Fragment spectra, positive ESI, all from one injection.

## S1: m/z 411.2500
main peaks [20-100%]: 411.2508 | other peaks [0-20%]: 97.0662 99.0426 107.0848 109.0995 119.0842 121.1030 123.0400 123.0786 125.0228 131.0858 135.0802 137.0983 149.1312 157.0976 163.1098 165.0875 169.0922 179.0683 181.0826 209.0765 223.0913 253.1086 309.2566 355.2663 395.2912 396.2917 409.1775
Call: Fragments with one fitting formula: 149.1312 C11H17+, 135.0802 C9H11O+, 125.0228 C6H5O3+, 119.0842 C9H11+, 107.0848 C8H11+. RT 6.2 min.

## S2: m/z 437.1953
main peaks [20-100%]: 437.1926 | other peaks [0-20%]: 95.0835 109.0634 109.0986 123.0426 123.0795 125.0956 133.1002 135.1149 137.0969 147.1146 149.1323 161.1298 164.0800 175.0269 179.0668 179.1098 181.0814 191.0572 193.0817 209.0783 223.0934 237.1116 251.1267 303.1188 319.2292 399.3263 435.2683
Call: Fragments with one fitting formula: 133.1002 C10H13+, 125.0956 C8H13O+. RT 6.3 min.

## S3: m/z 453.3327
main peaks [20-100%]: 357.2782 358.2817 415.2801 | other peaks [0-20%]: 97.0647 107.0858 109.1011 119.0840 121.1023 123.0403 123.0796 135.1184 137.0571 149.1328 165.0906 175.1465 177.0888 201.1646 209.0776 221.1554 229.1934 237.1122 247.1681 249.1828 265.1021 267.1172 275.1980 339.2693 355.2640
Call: Fragments with one fitting formula: 165.0906 C10H13O2+, 109.1011 C8H13+, 97.0647 C6H9O+. RT 6.5 min.

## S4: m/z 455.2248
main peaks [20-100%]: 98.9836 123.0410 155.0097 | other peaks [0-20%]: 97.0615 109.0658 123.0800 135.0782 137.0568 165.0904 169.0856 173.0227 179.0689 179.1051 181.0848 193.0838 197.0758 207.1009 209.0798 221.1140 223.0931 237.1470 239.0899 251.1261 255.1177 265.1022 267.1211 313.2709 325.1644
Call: Fragments with one fitting formula: 165.0904 C10H13O2+. RT 6.9 min.

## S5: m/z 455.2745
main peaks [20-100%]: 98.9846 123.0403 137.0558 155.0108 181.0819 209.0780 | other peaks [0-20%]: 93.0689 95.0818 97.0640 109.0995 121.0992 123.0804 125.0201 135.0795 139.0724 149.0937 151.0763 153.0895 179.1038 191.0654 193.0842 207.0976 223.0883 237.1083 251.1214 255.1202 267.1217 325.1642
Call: Best ion formula, uncertain: C21H44O8P+. A better scan would help confirm this. RT 6.9 min.

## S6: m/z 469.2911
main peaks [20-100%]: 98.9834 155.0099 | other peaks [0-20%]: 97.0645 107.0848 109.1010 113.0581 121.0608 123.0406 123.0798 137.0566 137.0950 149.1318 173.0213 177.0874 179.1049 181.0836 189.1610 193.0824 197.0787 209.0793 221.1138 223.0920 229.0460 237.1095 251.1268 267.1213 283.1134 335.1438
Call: Likely the lipid LPG O-16:1 (C22H45O8P, [M+H]+). A better scan would help confirm this. RT 7.3 min.
Fragment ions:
  251.1268: C14H19O4+
  229.0460: C6H14O7P+
  179.1049: C11H15O2+
  155.0099: C3H8O5P+
  137.0950: C9H13O+
  113.0581: C6H9O2+
  109.1010: C8H13+
  98.9834: H4O4P+

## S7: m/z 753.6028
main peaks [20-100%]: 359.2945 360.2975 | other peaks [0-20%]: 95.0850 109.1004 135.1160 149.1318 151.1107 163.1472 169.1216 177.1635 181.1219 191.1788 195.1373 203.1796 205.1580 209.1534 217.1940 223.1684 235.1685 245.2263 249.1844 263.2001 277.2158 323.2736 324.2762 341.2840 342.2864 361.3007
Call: Composition C48H81O6+; not identified further. A better scan would help confirm this. RT 7.4 min.

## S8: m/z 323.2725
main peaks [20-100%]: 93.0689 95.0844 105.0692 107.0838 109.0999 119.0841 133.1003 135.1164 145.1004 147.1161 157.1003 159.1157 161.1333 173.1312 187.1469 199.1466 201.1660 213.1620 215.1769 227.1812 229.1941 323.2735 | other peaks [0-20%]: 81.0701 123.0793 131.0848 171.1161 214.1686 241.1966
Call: Fragments with one fitting formula: 173.1312 C13H17+, 171.1161 C13H15+, 159.1157 C12H15+, 157.1003 C12H13+, 147.1161 C11H15+, 145.1004 C11H13+, 135.1164 C10H15+, 133.1003 C10H13+, 131.0848 C10H11+, 109.0999 C8H13+, 105.0692 C8H9+, 95.0844 C7H11+, 93.0689 C7H9+. RT 7.4 min.

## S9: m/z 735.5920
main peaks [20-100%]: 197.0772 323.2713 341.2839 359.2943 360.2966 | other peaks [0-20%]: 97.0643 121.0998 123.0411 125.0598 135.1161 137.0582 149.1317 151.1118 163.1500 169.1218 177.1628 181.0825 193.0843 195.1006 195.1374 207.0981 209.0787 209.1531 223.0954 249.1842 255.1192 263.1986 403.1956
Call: Best ion formula, uncertain: C48H79O5+. RT 7.4 min.

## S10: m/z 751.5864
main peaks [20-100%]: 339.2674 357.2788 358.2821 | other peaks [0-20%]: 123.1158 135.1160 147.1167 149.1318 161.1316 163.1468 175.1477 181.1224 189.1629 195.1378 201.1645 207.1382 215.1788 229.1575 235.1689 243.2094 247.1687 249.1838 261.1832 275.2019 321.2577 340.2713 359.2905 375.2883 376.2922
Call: Best ion formula, uncertain: C48H79O6+. RT 7.5 min.

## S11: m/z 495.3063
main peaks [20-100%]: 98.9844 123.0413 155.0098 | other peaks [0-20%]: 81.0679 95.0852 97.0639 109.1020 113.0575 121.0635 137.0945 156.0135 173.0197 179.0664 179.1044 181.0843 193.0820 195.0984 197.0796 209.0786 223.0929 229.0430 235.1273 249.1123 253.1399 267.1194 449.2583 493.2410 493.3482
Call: C24H48O8P+; most likely C24H47O8P as [M+H]+. No structure assigned. A better scan would help confirm this. RT 7.5 min.
Fragment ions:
  173.0197: C3H10O6P+
  155.0098: C3H8O5P+
  137.0945: C9H13O+
  121.0635: C8H9O+
  98.9844: H4O4P+
  97.0639: C6H9O+
  95.0852: C7H11+

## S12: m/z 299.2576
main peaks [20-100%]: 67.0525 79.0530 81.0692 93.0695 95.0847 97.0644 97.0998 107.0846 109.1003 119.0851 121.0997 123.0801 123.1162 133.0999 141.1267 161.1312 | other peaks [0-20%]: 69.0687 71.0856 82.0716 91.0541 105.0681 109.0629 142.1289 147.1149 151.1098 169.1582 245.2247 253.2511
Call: [M+H]+ of C18H34O3; best candidate, uncertain: 10-Oxooctadecanoic acid, CCCCCCCCC(=O)CCCCCCCCC(=O)O. RT 7.8 min.
Chance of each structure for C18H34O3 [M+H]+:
  10-Oxooctadecanoic acid, CCCCCCCCC(=O)CCCCCCCCC(=O)O, p=0.64
  none of these, p=0.36
Fragment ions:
  253.2511: C17H33O+
  245.2247: C18H29+
  169.1582: C11H21O+
  161.1312: C12H17+
  151.1098: C10H15O+
  147.1149: C11H15+
  141.1267: C9H17O+
  133.0999: C10H13+
  123.1162: C9H15+
  119.0851: C9H11+
  109.1003: C8H13+
  107.0846: C8H11+
  97.0998: C7H13+
  97.0644: C6H9O+
  95.0847: C7H11+
  93.0695: C7H9+
  91.0541: C7H7+
  81.0692: C6H9+
  79.0530: C6H7+
  71.0856: C5H11+
  69.0687: C5H9+

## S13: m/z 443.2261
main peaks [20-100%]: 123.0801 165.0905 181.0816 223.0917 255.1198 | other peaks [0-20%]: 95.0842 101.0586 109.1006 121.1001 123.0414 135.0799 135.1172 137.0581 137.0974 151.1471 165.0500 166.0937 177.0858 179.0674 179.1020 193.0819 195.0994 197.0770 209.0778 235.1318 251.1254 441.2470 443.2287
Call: Fragments with one fitting formula: 165.0905 C10H13O2+, 151.1471 C11H19+, 135.0799 C9H11O+, 109.1006 C8H13+. RT 7.9 min.

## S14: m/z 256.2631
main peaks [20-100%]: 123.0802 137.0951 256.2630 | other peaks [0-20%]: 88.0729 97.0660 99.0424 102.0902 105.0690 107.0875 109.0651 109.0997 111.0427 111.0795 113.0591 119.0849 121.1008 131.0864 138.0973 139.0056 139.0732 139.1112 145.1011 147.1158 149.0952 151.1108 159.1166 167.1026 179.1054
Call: Best ion formula, uncertain: C16H34NO+. A better scan would help confirm this. RT 8.3 min.

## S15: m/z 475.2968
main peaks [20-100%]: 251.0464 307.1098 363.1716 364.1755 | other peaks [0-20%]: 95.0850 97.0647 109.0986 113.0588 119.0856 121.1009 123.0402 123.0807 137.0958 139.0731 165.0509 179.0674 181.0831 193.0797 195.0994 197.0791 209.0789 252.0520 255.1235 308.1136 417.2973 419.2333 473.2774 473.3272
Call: C28H44O4P+; most likely C28H43O4P as [M+H]+. No structure assigned. RT 8.3 min.

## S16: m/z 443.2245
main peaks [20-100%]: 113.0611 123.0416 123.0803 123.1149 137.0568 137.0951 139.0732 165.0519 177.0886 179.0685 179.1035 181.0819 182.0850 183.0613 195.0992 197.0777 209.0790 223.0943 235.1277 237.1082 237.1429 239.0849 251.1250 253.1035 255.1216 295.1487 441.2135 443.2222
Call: C20H36NaO9+; most likely C20H36O9 as [M+Na]+. No structure assigned. RT 9.3 min.
Fragment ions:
  443.2222: precursor
  295.1487: C14H24NaO5+
  253.1035: C11H18NaO5+
  223.0943: C12H15O4+
  183.0613: C7H12NaO4+
  179.1035: C9H16NaO2+
  179.0685: C10H11O3+
  165.0519: C7H10NaO3+
  137.0951: C9H13O+

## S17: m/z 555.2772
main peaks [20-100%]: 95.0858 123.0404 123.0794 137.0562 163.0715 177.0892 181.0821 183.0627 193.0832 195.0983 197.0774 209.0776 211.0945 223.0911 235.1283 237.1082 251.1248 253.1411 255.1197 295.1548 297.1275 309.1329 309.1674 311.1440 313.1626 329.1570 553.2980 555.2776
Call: No annotation. RT 9.5 min.

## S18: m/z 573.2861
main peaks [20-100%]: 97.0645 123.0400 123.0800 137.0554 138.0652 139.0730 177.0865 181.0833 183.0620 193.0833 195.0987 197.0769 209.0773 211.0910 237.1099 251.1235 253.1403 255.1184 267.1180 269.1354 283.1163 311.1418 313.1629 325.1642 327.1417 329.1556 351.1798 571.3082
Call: Fragments with one fitting formula: 138.0652 C6H8N3O+, 97.0645 C6H9O+. RT 9.5 min.

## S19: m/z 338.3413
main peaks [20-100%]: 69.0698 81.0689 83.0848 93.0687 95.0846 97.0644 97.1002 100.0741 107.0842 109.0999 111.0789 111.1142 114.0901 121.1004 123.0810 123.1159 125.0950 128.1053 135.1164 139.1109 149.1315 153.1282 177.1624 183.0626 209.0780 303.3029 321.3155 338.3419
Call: Candidate ion formulas, none certain: C22H44NO+, score 0.88. Top candidate: [M+H]+ of C22H43NO. Assuming C22H44NO+: fragments: 303.3029 C22H39+, 177.1624 C13H21+, 149.1315 C11H17+, 139.1109 C9H15O+, 135.1164 C10H15+, 128.1053 C7H14NO+, 125.0950 C8H13O+, 123.1159 C9H15+, 114.0901 C6H12NO+, 111.0789 C7H11O+, 109.0999 C8H13+, 107.0842 C8H11+, 100.0741 C5H10NO+, 97.1002 C7H13+, 97.0644 C6H9O+, 95.0846 C7H11+, 93.0687 C7H9+, 83.0848 C6H11+, 81.0689 C6H9+, 69.0698 C5H9+. Losses from the precursor: H2O + NH3 to 303.3029. RT 9.7 min.

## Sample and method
Source given for the study: Homo sapiens
Instrument: maXis
Run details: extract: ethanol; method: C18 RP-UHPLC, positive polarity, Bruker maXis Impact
Study: CIAO C18-LC-MS/MS Positive Polarity
Accession: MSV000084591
